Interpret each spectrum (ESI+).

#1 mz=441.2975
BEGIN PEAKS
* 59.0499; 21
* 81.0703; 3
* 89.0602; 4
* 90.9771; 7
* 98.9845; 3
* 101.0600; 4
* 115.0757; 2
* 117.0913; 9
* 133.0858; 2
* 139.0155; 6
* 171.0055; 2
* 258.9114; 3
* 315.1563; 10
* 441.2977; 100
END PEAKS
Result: Tentatively Diisononyl phthalate, CC(C)CCCCCCOC(=O)c1ccccc1C(=O)OCCCCCCC(C)C or a related isomer (C26H42O4, [M+Na]+). Confidence 0.56. Observed at 2499 s.
Ranked candidates for C26H42O4 [M+Na]+: Diisononyl phthalate, CC(C)CCCCCCOC(=O)c1ccccc1C(=O)OCCCCCCC(C)C 0.56; Dinonyl phthalate, CCCCCCCCCOC(=O)c1ccccc1C(=O)OCCCCCCCCC 0.08; Bis(3,5,5-trimethylhexyl) phthalate, CC(CCOC(=O)c1ccccc1C(=O)OCCC(C)CC(C)(C)C)CC(C)(C)C 0.07; other 0.29
Peaks: m/z 59.0499 C3H7O+; m/z 81.0703 C6H9+; m/z 101.0600 C5H9O2+; m/z 115.0757 C6H11O2+; m/z 117.0913 C6H13O2+; m/z 441.2977 C26H42NaO4+ precursor

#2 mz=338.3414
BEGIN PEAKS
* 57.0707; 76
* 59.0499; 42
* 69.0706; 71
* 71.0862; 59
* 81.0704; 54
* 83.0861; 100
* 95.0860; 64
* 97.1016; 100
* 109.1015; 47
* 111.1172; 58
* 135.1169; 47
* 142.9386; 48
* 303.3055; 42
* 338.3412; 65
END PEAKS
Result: Tentatively the lipid FA 22:1 amide (C22H43NO, [M+H]+). Confidence 0.56. Observed at 2506 s.
Peaks: m/z 57.0707 C4H9+; m/z 59.0499 C3H7O+; m/z 69.0706 C5H9+; m/z 71.0862 C5H11+; m/z 81.0704 C6H9+; m/z 83.0861 C6H11+; m/z 95.0860 C7H11+; m/z 97.1016 C7H13+; m/z 109.1015 C8H13+; m/z 111.1172 C8H15+; m/z 135.1169 C10H15+; m/z 303.3055 C22H39+ (H2O + NH3 lost); m/z 338.3412 C22H44NO+ precursor

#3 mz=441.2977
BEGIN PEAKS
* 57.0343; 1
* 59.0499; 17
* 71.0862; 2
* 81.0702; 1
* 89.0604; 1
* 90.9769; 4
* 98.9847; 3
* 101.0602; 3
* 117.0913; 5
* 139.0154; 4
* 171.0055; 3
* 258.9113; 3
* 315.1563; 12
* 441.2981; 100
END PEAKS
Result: Tentatively Diisononyl phthalate, CC(C)CCCCCCOC(=O)c1ccccc1C(=O)OCCCCCCC(C)C or a related isomer (C26H42O4, [M+Na]+). Confidence 0.56. Observed at 2504 s.
Ranked candidates for C26H42O4 [M+Na]+: Diisononyl phthalate, CC(C)CCCCCCOC(=O)c1ccccc1C(=O)OCCCCCCC(C)C 0.56; Dinonyl phthalate, CCCCCCCCCOC(=O)c1ccccc1C(=O)OCCCCCCCCC 0.08; Bis(3,5,5-trimethylhexyl) phthalate, CC(CCOC(=O)c1ccccc1C(=O)OCCC(C)CC(C)(C)C)CC(C)(C)C 0.07; other 0.29
Peaks: m/z 57.0343 C3H5O+; m/z 59.0499 C3H7O+; m/z 71.0862 C5H11+; m/z 81.0702 C6H9+; m/z 101.0602 C5H9O2+; m/z 117.0913 C6H13O2+; m/z 441.2981 C26H42NaO4+ precursor

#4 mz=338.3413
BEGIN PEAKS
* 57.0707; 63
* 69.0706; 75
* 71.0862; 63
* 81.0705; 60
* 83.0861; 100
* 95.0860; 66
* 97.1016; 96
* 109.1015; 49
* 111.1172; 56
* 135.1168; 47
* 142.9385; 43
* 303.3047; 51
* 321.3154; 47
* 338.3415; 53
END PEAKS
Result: Tentatively the lipid FA 22:1 amide (C22H43NO, [M+H]+). Confidence 0.56. Observed at 2500 s.
Peaks: m/z 57.0707 C4H9+; m/z 69.0706 C5H9+; m/z 71.0862 C5H11+; m/z 81.0705 C6H9+; m/z 83.0861 C6H11+; m/z 95.0860 C7H11+; m/z 97.1016 C7H13+; m/z 109.1015 C8H13+; m/z 111.1172 C8H15+; m/z 135.1168 C10H15+; m/z 303.3047 C22H39+ (H2O + NH3 lost); m/z 321.3154 C22H41O+ (NH3 lost); m/z 338.3415 C22H44NO+ precursor

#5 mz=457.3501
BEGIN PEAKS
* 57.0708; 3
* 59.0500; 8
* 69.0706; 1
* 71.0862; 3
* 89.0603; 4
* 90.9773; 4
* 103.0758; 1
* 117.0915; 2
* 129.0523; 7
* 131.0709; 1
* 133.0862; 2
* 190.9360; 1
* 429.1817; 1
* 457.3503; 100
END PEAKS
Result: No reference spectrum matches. Formula: undetermined. Low-mass fragments fit 133.0862 C6H13O3+, 131.0709 C6H11O3+, 117.0915 C6H13O2+, 103.0758 C5H11O2+, 89.0603 C4H9O2+, 71.0862 C5H11+, 69.0706 C5H9+. Observed at 2503 s.

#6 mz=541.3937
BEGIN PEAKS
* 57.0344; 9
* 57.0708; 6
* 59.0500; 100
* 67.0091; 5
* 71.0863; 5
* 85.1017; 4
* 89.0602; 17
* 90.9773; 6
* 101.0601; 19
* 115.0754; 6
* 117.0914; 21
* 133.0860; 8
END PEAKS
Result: Tentatively PPG (9), CC(O)COC(C)COC(C)COC(C)COC(C)COC(C)COC(C)COC(C)COC(C)CO (C27H56O10, [M+H]+). Class: Organooxygen compounds. Confidence 0.62. Observed at 2507 s.
Ranked candidates for C27H56O10 [M+H]+: PPG (9), CC(O)COC(C)COC(C)COC(C)COC(C)COC(C)COC(C)COC(C)COC(C)CO 0.62; other 0.38
Peaks: m/z 57.0344 C3H5O+; m/z 57.0708 C4H9+; m/z 59.0500 C3H7O+; m/z 71.0863 C5H11+; m/z 85.1017 C6H13+; m/z 89.0602 C4H9O2+; m/z 101.0601 C5H9O2+; m/z 115.0754 C6H11O2+; m/z 117.0914 C6H13O2+; m/z 133.0860 C6H13O3+

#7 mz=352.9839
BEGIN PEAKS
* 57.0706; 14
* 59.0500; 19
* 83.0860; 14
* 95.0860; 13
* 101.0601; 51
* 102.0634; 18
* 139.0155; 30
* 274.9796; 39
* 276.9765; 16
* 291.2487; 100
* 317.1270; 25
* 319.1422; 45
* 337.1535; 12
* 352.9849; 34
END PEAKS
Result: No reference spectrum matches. Formula: undetermined. Low-mass fragments fit 101.0601 C5H9O2+, 95.0860 C7H11+, 83.0860 C6H11+. Observed at 2504 s.

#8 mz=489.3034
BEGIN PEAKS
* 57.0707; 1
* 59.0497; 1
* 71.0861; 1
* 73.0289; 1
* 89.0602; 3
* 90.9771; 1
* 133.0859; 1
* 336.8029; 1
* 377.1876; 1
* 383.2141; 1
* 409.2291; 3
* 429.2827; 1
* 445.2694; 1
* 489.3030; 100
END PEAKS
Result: Likely formula C23H46O9 ([M+Na]+, ion C23H46NaO9+). This ion alone may not settle the call. Confidence 0.78. Observed at 2507 s.
Peaks: m/z 57.0707 C4H9+; m/z 59.0497 C3H7O+; m/z 71.0861 C5H11+; m/z 73.0289 C3H5O2+; m/z 89.0602 C4H9O2+; m/z 133.0859 C6H13O3+; m/z 429.2827 C21H42NaO7+ (C2H4O2 lost); m/z 489.3030 C23H46NaO9+ precursor

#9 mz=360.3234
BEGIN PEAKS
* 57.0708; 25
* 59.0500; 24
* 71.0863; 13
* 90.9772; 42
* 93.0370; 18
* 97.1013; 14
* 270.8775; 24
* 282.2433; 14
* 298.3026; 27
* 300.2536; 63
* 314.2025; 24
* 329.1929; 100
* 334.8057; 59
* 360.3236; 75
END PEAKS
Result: The ion is C22H43NNaO+. This ion alone may not settle the call. Observed at 2507 s.

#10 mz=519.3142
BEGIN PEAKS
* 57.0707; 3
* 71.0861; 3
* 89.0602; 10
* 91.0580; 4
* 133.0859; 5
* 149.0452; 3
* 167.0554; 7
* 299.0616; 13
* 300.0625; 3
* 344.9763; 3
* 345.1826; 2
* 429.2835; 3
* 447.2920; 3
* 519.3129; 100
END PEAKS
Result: Likely siloxane background ion. Confidence 0.95. Observed at 2499 s.

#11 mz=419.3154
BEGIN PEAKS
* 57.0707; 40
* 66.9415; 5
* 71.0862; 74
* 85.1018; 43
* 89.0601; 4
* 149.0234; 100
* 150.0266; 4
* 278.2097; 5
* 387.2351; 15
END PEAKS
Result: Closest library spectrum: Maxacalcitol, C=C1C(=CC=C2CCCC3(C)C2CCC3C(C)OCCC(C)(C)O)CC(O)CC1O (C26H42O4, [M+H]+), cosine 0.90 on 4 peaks; too weak to name it. Tentative formulas, best first: C26H43O4+ 0.89. Top candidate: [M+H]+ of C26H42O4. If C26H43O4+: assigned ions: 149.0234 C8H5O3+, 85.1018 C6H13+, 71.0862 C5H11+, 57.0707 C4H9+. Observed at 2504 s.

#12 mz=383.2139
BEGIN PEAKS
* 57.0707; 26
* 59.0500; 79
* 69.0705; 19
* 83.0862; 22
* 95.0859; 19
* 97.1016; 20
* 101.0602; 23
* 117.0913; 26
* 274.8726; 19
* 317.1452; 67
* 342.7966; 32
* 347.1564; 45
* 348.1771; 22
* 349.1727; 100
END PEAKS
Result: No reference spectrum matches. Formula: undetermined. Precursor loses H2O + NH3 to 348.1771. Low-mass fragments fit 117.0913 C6H13O2+, 101.0602 C5H9O2+, 97.1016 C7H13+, 95.0859 C7H11+, 83.0862 C6H11+, 69.0705 C5H9+. Observed at 2502 s.

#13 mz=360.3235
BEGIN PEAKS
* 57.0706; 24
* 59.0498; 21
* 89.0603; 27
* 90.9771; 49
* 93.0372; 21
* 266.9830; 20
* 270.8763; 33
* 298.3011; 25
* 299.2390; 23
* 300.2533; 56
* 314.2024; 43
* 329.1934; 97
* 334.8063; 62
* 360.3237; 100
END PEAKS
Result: Tentative composition C22H43NNaO+. This ion alone may not settle the call. Observed at 2496 s.

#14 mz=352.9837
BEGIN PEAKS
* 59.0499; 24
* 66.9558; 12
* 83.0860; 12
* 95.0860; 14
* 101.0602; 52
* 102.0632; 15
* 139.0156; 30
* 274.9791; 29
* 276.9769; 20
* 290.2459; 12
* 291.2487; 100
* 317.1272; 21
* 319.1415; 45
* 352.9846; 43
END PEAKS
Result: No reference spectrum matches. Formula: undetermined. Low-mass fragments fit 101.0602 C5H9O2+, 95.0860 C7H11+, 83.0860 C6H11+. Observed at 2498 s.

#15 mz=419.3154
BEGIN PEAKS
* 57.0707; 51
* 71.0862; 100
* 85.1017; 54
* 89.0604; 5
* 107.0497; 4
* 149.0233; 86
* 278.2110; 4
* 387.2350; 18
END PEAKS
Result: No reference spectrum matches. Formula: undetermined. Low-mass fragments fit 89.0604 C4H9O2+, 85.1017 C6H13+, 71.0862 C5H11+. Observed at 2498 s.

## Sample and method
Species: Bathymodiolus gladius
Acquired on: Q Exactive
Preparation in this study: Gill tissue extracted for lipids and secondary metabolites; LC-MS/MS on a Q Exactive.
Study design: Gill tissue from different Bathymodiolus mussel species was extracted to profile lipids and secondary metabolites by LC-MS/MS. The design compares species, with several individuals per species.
Sample: material: gill tissue
Data set: Bathymodiolus comp
Repository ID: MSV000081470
